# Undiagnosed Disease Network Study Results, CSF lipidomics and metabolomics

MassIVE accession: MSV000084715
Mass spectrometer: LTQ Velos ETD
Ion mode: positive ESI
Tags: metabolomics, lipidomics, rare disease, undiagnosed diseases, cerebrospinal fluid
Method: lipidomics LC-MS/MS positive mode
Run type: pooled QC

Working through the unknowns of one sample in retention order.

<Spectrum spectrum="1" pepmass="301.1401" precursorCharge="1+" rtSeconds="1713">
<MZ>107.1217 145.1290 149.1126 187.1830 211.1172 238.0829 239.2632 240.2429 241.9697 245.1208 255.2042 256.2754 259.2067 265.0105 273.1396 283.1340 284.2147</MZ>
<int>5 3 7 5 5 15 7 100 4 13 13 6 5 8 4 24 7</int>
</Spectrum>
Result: Tentative composition C16H22NaO4+. A better scan would help confirm this.

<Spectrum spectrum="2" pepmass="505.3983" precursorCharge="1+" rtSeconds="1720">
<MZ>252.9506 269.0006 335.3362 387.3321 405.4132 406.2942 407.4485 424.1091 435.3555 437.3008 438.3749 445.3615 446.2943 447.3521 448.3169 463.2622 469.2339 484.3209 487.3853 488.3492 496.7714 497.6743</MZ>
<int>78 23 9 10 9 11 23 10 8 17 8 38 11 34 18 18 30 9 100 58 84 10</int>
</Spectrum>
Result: Tentative composition C30H53N2O4+. A better scan would help confirm this.

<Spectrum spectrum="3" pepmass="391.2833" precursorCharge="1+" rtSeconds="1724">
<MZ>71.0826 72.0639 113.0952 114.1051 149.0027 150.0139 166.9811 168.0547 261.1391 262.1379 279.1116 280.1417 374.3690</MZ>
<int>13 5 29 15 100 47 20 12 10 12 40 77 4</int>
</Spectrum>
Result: Ion C24H39O4+, likely [M+H]+ of C24H38O4; structure open. Some main peaks are unassigned, so the spectrum may be mixed.

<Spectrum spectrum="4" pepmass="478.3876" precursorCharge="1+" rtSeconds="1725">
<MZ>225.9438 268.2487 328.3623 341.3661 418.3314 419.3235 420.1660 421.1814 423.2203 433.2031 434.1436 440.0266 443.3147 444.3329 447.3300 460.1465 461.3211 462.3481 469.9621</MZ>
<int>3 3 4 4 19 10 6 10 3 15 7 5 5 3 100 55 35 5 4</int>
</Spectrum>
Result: Tentative composition C29H52NO4+. A better scan would help confirm this.

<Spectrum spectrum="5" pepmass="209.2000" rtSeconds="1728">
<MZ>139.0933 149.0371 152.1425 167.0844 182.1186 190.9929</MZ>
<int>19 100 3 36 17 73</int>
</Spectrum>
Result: Tentative composition C13H25N2+. A better scan would help confirm this. Some main peaks are unassigned, so the spectrum may be mixed.

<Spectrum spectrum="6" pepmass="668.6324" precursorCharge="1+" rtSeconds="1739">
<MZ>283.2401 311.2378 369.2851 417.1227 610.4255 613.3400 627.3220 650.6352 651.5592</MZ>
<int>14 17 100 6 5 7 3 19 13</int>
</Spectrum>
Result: The ion is C45H82NO2+. A better scan would help confirm this.

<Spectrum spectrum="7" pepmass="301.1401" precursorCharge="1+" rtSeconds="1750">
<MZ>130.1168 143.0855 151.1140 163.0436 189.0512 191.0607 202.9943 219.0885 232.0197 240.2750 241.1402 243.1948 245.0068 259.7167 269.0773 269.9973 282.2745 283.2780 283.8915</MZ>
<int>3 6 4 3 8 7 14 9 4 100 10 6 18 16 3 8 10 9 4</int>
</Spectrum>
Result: The ion is C16H22NaO4+. Another ion of the same compound would help confirm this.

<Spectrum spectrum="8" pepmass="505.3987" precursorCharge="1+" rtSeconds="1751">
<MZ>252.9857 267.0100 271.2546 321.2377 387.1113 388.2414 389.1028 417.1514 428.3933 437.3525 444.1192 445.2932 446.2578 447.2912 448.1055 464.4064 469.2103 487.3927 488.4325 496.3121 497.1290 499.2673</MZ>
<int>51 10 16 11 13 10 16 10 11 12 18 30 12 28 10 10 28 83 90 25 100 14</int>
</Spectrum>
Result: Tentative composition C30H53N2O4+. A better scan would help confirm this.

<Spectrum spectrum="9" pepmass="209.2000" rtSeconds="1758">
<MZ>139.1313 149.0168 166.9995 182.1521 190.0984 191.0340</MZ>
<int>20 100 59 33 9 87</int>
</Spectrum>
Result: Tentative composition C13H25N2+. A better scan would help confirm this. Some main peaks are unassigned, so the spectrum may be mixed.

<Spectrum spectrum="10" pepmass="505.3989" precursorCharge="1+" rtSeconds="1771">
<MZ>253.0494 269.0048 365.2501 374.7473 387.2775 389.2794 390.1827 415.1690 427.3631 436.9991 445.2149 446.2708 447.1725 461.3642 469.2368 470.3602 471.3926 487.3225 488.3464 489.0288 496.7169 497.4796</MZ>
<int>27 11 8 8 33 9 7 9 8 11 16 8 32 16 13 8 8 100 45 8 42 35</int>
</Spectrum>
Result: Tentative composition C30H53N2O4+. A better scan would help confirm this.

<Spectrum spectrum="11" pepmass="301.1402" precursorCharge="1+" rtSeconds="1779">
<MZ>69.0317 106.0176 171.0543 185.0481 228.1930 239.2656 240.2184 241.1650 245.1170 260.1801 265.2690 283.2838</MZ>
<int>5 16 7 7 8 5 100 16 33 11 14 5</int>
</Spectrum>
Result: Tentative composition C16H22NaO4+. Another ion of the same compound would help confirm this.

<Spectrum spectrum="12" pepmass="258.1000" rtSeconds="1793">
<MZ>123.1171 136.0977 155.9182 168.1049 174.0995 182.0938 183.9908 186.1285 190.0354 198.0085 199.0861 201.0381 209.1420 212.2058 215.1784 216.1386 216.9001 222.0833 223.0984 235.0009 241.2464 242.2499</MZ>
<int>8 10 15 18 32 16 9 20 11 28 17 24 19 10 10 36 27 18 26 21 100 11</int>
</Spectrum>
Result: By mass alone: 123.1171 C9H15+. Formula: undetermined. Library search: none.

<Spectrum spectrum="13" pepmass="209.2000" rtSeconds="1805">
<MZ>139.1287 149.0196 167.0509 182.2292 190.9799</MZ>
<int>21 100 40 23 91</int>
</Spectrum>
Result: Likely siloxane background ion. A better scan would help confirm this. Confidence 0.72.

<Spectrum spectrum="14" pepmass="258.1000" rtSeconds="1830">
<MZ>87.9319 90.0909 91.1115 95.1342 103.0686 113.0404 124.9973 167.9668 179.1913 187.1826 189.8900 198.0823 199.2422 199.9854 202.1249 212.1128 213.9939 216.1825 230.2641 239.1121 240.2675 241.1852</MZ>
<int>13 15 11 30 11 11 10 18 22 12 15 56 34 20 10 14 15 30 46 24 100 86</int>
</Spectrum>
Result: By mass alone: 90.0909 C4H12NO+. Formula: undetermined. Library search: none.

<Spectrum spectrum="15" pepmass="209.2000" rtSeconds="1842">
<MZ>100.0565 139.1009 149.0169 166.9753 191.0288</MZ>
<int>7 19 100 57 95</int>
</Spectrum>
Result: Tentative composition C13H25N2+. A better scan would help confirm this. Some main peaks are unassigned, so the spectrum may be mixed.

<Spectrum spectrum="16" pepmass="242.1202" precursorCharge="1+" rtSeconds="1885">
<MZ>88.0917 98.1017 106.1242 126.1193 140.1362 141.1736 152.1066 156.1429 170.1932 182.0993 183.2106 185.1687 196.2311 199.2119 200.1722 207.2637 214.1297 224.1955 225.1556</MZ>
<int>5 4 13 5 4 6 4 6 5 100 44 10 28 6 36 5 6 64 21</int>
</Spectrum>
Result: Ion C12H20NO2S+, likely [M+H]+ of C12H19NO2S; structure open. Some main peaks are unassigned, so the spectrum may be mixed.

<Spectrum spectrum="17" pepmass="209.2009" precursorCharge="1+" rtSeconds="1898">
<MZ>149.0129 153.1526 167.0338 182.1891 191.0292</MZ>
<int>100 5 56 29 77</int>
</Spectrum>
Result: Tentative composition C13H25N2+. A better scan would help confirm this. Some main peaks are unassigned, so the spectrum may be mixed.

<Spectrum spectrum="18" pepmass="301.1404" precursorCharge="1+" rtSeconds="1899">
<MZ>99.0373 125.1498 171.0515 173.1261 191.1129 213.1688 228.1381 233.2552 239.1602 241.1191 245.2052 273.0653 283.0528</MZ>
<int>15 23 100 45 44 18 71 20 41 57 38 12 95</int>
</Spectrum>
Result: The ion is C16H22NaO4+. Another ion of the same compound would help confirm this.

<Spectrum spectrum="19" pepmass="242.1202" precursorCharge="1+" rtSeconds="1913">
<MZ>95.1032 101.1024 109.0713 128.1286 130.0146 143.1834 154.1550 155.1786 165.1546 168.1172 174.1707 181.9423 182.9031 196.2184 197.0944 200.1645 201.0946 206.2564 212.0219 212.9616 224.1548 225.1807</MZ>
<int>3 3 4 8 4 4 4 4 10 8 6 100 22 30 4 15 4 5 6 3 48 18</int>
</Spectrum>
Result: Tentative composition C12H20NO2S+. A better scan would help confirm this. Some main peaks are unassigned, so the spectrum may be mixed.

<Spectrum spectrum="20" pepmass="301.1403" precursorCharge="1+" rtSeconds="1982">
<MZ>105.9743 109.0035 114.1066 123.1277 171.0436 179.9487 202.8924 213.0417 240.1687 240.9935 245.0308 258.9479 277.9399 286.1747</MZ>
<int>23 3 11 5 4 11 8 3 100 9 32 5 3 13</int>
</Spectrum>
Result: Tentative composition C16H22NaO4+. A better scan would help confirm this.

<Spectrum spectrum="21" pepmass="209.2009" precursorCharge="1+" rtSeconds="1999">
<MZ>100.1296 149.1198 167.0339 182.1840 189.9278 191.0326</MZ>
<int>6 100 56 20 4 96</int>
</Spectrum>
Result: Tentative composition C13H25N2+. Some main peaks are unassigned, so the spectrum may be mixed.

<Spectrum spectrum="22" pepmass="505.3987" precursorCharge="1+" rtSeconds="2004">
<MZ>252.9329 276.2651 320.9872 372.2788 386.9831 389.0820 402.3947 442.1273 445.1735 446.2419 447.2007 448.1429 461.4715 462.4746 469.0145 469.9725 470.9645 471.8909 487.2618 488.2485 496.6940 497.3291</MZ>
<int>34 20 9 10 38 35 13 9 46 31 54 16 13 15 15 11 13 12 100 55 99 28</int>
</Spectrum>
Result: Tentative composition C30H53N2O4+. A better scan would help confirm this. Some main peaks are unassigned, so the spectrum may be mixed.

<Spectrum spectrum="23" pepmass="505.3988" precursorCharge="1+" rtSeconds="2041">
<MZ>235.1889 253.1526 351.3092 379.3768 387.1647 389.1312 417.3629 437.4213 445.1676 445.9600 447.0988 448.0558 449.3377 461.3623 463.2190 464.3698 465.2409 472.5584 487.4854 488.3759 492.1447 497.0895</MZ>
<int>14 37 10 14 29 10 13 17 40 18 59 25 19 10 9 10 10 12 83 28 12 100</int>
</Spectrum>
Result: Tentative composition C30H53N2O4+. A better scan would help confirm this.
